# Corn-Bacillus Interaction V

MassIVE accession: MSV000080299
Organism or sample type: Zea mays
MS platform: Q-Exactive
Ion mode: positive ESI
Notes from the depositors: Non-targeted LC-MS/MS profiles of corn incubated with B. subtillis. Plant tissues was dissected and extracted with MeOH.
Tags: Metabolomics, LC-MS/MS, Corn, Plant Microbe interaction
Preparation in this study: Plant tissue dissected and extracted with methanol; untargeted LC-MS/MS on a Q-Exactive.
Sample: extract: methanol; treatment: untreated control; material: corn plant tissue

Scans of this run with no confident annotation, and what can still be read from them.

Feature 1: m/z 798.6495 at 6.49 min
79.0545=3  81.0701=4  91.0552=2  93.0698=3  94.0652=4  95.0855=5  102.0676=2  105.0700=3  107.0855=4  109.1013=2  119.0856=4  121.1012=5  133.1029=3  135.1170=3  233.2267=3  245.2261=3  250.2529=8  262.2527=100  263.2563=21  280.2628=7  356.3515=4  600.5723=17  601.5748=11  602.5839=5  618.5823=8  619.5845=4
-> Tentatively the lipid HexCer 40:2;O3 (C46H87NO9, [M+H]+). Estimated probability 0.51.
Fragment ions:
94.0652: C6H8N+
95.0855: C7H11+
121.1012: C9H13+
250.2529: C17H32N+
262.2527: C18H32N+
280.2628: C18H34NO+
600.5723: C40H74NO2+
602.5839: C40H76NO2+
618.5823: C40H76NO3+

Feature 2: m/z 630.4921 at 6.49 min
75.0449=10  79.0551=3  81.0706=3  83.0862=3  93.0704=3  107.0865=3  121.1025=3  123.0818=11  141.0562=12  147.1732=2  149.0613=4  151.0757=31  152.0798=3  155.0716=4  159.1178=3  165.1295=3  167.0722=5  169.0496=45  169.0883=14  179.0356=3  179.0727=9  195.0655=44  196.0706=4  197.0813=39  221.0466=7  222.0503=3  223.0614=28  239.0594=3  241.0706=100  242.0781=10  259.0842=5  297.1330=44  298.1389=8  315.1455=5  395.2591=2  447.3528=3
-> C35H68NO8+; most likely C35H64O8 as [M+NH4]+. No structure assigned. Estimated probability 0.80.
Fragment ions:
75.0449: C3H7O2+
151.0757: C9H11O2+
169.0496: C8H9O4+
169.0883: C12H11N+•
195.0655: C10H11O4+
197.0813: C10H13O4+
223.0614: C11H11O5+
241.0706: C11H13O6+
242.0781: C11H14O6+•
297.1330: C15H21O6+
315.1455: C15H23O7+

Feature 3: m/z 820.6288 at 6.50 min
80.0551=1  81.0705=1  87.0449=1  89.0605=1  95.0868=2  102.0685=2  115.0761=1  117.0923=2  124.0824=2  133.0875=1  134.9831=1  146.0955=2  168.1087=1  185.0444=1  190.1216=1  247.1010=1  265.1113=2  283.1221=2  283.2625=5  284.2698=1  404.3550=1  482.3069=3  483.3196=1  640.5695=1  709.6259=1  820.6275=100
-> Probably HexCer 40:2;O3, C46H87NO9, as [M+Na]+. This ion alone may not settle the call. Estimated probability 0.90.
Fragment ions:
81.0705: C6H9+
87.0449: C4H7O2+
115.0761: C6H11O2+
146.0955: C10H12N+
185.0444: C8H9O5+
247.1010: C17H13NO+•
265.1113: C17H15NO2+•
283.1221: C17H17NO3+•
283.2625: C18H35O2+
404.3550: C26H46NO2+
482.3069: C24H45NNaO7+
820.6275: C46H87NNaO9+ (precursor)

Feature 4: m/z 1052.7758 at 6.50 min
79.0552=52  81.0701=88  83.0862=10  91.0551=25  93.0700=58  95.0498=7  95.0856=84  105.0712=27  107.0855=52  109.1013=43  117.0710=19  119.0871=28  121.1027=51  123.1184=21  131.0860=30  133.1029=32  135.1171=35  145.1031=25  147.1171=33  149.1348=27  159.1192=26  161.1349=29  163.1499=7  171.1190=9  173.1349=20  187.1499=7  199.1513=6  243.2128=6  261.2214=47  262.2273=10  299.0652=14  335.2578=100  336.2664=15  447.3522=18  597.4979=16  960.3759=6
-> Low-mass fragments fit 147.1171 C11H15+, 135.1171 C10H15+, 131.0860 C10H11+, 117.0710 C9H9+, 109.1013 C8H13+, 107.0855 C8H11+, 95.0856 C7H11+, 95.0498 C6H7O+, 93.0700 C7H9+, 91.0551 C7H7+, 83.0862 C6H11+, 81.0701 C6H9+, 79.0552 C6H7+. Commonly read as 91.0551 (benzyl or tropylium), though other structures fit.

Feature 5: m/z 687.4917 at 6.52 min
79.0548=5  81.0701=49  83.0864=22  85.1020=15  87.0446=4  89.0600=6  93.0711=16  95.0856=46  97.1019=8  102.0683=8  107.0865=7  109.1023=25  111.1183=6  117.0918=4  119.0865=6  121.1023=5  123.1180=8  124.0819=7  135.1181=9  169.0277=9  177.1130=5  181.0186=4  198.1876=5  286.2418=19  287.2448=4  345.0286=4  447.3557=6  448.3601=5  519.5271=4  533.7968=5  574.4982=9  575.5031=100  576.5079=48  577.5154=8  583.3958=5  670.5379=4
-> C38H72O8P+; most likely C38H71O8P as [M+H]+. No structure assigned. Class: Glycerophospholipids. Estimated probability 0.82.
Fragment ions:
79.0548: C6H7+
81.0701: C6H9+
83.0864: C6H11+
85.1020: C6H13+
87.0446: C4H7O2+
95.0856: C7H11+
97.1019: C7H13+
107.0865: C8H11+
109.1023: C8H13+
117.0918: C6H13O2+
119.0865: C9H11+
121.1023: C9H13+
123.1180: C9H15+
575.5031: C37H67O4+
577.5154: C37H69O4+
Candidates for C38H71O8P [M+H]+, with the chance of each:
CCCCCC=CCC=CCCCCCCCC(=O)OC(COC(=O)CCCCCCCCCCCCCCC)COP(=O)(O)OC (21%)
CCCCCCCC=CCCCCCCCC(=O)OCC(COP(=O)(O)OC)OC(=O)CCCCCCCC=CCCCCCCC (5%)
not listed (74%)

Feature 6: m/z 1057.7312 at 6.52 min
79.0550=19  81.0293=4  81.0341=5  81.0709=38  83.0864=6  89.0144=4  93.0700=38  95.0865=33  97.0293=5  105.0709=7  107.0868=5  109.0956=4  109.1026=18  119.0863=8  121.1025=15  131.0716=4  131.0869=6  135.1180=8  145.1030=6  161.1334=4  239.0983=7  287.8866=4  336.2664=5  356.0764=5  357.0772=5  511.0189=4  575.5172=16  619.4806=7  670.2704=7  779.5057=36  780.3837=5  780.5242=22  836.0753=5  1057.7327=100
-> Low-mass fragments fit 161.1334 C12H17+, 135.1180 C10H15+, 119.0863 C9H11+, 105.0709 C8H9+, 97.0293 C5H5O2+, 95.0865 C7H11+, 93.0700 C7H9+, 83.0864 C6H11+, 81.0709 C6H9+, 81.0341 C5H5O+, 79.0550 C6H7+.

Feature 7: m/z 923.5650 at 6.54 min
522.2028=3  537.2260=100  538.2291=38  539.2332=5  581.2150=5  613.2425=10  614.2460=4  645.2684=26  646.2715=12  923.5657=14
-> Ion formula probably C56H76N4NaO6+. This ion alone may not settle the call. Estimated probability 0.73.
Fragment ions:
581.2150: C34H30N4NaO4+
613.2425: C35H34N4NaO5+
923.5657: C56H76N4NaO6+ (precursor)

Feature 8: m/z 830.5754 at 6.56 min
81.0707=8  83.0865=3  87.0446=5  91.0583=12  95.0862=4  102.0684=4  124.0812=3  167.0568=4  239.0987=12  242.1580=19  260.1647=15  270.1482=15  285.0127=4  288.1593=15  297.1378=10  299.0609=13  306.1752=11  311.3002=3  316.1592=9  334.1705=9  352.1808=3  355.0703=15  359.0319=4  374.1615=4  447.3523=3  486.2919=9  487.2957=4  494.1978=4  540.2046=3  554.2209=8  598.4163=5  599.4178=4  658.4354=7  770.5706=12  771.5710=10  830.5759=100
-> Low-mass fragments fit 95.0862 C7H11+, 87.0446 C4H7O2+, 83.0865 C6H11+, 81.0707 C6H9+.
